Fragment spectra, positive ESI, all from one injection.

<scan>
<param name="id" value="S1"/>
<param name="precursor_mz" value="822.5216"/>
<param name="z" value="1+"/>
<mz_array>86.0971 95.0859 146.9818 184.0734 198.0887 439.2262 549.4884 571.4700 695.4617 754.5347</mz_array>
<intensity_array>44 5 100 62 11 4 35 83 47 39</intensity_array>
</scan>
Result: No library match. No confident formula. By mass alone: 95.0859 C7H11+, 86.0971 C5H12N+. Elutes at 1068 s.

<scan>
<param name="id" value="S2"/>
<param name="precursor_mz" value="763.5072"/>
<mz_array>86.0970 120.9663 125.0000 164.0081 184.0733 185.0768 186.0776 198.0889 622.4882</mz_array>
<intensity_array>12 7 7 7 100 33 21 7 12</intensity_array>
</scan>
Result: Ion formula probably C41H74NNaO8P+. The selected precursor is its M+1 isotope peak. Elutes at 1069 s.

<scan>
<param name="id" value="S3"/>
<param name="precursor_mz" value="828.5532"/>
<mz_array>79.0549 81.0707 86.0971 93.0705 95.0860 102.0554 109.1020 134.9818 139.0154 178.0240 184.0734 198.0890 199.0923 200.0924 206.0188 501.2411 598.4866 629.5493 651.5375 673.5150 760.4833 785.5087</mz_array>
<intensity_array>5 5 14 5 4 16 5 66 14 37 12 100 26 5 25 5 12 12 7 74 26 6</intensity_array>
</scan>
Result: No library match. No confident formula. By mass alone: 109.1020 C8H13+, 102.0554 C4H8NO2+, 86.0971 C5H12N+, 81.0707 C6H9+, 79.0549 C6H7+. Elutes at 1073 s.

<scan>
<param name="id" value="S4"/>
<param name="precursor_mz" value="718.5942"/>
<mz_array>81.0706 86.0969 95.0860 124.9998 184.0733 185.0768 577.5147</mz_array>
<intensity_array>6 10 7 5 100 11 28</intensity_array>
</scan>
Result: Probably SM 35:1;O2, C40H81N2O6P, as [M+H]+. The selected precursor is its M+1 isotope peak. Elutes at 1073 s.

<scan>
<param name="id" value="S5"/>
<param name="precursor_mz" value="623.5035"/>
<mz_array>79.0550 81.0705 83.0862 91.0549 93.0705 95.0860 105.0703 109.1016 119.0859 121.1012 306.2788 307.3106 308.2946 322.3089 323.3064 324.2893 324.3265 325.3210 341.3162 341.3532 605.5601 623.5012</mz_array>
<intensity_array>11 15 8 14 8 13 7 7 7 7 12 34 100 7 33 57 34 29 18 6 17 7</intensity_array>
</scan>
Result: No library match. No confident formula. By mass alone: 121.1012 C9H13+, 119.0859 C9H11+, 109.1016 C8H13+, 105.0703 C8H9+, 95.0860 C7H11+, 93.0705 C7H9+, 91.0549 C7H7+, 83.0862 C6H11+, 81.0705 C6H9+, 79.0550 C6H7+. Elutes at 1073 s.

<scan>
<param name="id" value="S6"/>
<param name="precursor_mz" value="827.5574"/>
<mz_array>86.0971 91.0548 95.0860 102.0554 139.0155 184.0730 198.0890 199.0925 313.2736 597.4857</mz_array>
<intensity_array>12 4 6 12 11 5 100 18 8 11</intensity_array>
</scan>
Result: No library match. No confident formula. By mass alone: 102.0554 C4H8NO2+, 95.0860 C7H11+, 86.0971 C5H12N+. Elutes at 1075 s.

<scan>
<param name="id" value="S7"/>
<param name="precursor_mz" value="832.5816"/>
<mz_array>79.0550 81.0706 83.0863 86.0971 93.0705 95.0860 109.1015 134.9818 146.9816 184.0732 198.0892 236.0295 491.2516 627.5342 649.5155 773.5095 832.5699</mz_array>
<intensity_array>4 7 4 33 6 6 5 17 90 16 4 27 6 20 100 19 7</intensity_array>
<ion>"C6H7+" "C6H9+" "C6H11+" "C5H12N+" "C7H9+" "C7H11+" "C8H13+" "CH5NaO4P+" "C2H5NaO4P+" "" "" "C5H12NNaO6P+" "" "C39H72NaO4+" "" "C43H75NaO8P+ loss of C3H9N" ""</ion>
</scan>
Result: The ion is C46H84NNaO8P+. Elutes at 1080 s.

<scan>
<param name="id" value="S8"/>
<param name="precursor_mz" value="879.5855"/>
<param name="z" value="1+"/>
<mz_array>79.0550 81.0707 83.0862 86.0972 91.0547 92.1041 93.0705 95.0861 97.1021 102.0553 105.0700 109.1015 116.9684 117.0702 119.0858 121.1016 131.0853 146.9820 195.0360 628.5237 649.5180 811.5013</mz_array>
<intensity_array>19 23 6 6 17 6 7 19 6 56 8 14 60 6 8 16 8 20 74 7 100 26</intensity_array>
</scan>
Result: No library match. No confident formula. By mass alone: 121.1016 C9H13+, 119.0858 C9H11+, 117.0702 C9H9+, 109.1015 C8H13+, 105.0700 C8H9+, 102.0553 C4H8NO2+, 95.0861 C7H11+, 93.0705 C7H9+, 91.0547 C7H7+, 86.0972 C5H12N+, 83.0862 C6H11+, 81.0707 C6H9+, 79.0550 C6H7+. Elutes at 1082 s.

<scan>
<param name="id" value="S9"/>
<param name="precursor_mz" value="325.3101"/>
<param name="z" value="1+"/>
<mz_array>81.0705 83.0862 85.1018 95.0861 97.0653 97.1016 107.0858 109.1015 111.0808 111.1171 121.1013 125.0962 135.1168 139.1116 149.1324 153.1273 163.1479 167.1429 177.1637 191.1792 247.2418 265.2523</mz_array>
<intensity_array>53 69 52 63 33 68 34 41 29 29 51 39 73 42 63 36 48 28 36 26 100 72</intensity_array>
<ion>"C6H9+" "C6H11+" "C6H13+" "C7H11+" "C6H9O+" "C7H13+" "C8H11+" "C8H13+" "C7H11O+" "C8H15+" "C9H13+" "C8H13O+" "C10H15+" "C9H15O+" "C11H17+" "C10H17O+" "C12H19+" "C11H19O+" "C13H21+" "" "" ""</ion>
</scan>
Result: The ion is C21H41O2+. Elutes at 1083 s.

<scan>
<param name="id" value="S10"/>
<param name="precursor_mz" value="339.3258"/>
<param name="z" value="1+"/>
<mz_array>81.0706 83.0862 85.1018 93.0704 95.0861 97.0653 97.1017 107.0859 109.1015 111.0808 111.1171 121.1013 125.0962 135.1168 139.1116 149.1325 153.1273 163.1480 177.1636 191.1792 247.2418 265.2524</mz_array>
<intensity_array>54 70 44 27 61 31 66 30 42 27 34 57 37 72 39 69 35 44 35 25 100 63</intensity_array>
<ion>"C6H9+" "C6H11+" "C6H13+" "C7H9+" "C7H11+" "C6H9O+" "C7H13+" "C8H11+" "C8H13+" "C7H11O+" "C8H15+" "C9H13+" "C8H13O+" "C10H15+" "C9H15O+" "C11H17+" "C10H17O+" "C12H19+" "C13H21+" "" "" ""</ion>
</scan>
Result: The ion is C22H43O2+. Elutes at 1083 s.

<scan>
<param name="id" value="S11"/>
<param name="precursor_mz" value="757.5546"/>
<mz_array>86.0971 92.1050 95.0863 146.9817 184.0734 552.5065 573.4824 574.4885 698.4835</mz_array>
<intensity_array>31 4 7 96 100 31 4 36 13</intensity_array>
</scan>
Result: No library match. No confident formula. Precursor loses C3H9N to 698.4835. By mass alone: 95.0863 C7H11+, 86.0971 C5H12N+. Elutes at 1083 s.

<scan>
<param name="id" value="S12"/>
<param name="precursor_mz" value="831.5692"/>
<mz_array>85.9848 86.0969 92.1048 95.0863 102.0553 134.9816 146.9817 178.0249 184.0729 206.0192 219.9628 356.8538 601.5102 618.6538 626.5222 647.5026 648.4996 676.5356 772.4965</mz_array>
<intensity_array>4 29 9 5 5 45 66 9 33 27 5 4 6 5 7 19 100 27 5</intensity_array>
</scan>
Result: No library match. No confident formula. By mass alone: 95.0863 C7H11+, 86.0969 C5H12N+. Elutes at 1084 s.

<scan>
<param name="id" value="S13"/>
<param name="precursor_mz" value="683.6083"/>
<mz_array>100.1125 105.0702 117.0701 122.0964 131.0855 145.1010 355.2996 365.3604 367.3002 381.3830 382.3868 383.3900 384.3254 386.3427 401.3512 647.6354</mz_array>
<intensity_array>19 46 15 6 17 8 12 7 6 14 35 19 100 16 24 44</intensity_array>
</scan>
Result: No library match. No confident formula. Precursor loses HCl to 647.6354. By mass alone: 122.0964 C8H12N+, 117.0701 C9H9+, 105.0702 C8H9+, 100.1125 C6H14N+. Elutes at 1085 s.

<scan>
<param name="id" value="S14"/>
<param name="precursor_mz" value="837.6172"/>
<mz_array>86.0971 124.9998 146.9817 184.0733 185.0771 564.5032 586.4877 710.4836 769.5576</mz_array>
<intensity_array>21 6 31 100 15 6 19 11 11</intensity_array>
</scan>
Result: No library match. No confident formula. Precursor loses C5H8 to 769.5576. By mass alone: 86.0971 C5H12N+. Elutes at 1091 s.

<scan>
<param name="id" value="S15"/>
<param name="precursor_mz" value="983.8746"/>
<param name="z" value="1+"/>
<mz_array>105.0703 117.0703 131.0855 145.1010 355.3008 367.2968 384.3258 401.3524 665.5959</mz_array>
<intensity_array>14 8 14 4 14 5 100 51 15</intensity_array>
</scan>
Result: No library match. No confident formula. By mass alone: 131.0855 C10H11+, 117.0703 C9H9+, 105.0703 C8H9+. Elutes at 1092 s.

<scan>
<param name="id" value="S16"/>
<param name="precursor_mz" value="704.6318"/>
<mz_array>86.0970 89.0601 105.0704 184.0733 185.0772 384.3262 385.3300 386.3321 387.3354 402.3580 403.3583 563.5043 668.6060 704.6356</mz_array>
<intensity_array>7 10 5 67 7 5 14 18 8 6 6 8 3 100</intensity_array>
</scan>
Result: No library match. Ranked ion formulas (unconfirmed): C41H87NO5P+, score 0.20. By mass alone: 105.0704 C8H9+, 89.0601 C4H9O2+, 86.0970 C5H12N+. Elutes at 1092 s.

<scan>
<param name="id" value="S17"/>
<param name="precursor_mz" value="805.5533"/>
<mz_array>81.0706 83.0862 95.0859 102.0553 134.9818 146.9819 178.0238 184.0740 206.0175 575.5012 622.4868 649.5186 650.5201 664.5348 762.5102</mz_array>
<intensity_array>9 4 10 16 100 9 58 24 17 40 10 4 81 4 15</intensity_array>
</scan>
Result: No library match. No confident formula. By mass alone: 102.0553 C4H8NO2+, 95.0859 C7H11+, 81.0706 C6H9+. Elutes at 1096 s.

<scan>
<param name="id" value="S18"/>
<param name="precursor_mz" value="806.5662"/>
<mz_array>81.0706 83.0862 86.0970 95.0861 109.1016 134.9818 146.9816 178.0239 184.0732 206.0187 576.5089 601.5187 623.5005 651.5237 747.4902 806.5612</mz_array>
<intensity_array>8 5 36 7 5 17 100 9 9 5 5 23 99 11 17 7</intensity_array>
<ion>"C6H9+" "C6H11+" "C5H12N+" "C7H11+" "C8H13+" "CH5NaO4P+" "C2H5NaO4P+" "C3H10NNaO4P+" "" "C4H10NNaO5P+" "" "C37H70NaO4+" "" "" "" "C44H82NNaO8P+ (precursor)"</ion>
</scan>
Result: Ion formula probably C44H82NNaO8P+. Class: Glycerophospholipids. Elutes at 1098 s.

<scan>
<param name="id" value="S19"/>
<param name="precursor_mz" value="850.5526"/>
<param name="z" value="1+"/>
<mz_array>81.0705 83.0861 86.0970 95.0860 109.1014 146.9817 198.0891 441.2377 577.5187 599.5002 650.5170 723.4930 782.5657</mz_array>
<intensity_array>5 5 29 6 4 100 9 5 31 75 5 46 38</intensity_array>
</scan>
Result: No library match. No confident formula. By mass alone: 95.0860 C7H11+, 86.0970 C5H12N+, 83.0861 C6H11+. Elutes at 1099 s.

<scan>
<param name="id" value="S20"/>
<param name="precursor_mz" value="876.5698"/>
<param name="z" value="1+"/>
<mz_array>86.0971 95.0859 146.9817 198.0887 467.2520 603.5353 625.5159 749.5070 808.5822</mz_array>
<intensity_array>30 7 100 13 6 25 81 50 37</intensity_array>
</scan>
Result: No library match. No confident formula. By mass alone: 95.0859 C7H11+, 86.0971 C5H12N+. Elutes at 1101 s.

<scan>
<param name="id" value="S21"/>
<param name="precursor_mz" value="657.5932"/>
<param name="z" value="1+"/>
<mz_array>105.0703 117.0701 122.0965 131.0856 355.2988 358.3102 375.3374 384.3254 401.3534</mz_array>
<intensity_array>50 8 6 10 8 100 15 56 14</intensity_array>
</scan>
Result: Ion formula probably C42H77N2O3+. Elutes at 1101 s.

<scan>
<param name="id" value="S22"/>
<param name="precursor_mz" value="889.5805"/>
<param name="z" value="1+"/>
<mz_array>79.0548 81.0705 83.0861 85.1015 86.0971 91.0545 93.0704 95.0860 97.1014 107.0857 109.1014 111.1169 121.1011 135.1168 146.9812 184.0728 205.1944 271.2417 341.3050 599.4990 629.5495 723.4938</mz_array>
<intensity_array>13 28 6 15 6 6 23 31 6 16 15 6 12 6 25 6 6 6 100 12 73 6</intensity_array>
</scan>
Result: The ion is C47H86O13P+. Elutes at 1103 s.

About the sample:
Source: Homo sapiens
Mass spectrometer: Exactive (Thermo Scientific)
Extract: chloroform/methanol
Material: hepatoma cells
Strain: HepG2
Treatment: untreated control
Title: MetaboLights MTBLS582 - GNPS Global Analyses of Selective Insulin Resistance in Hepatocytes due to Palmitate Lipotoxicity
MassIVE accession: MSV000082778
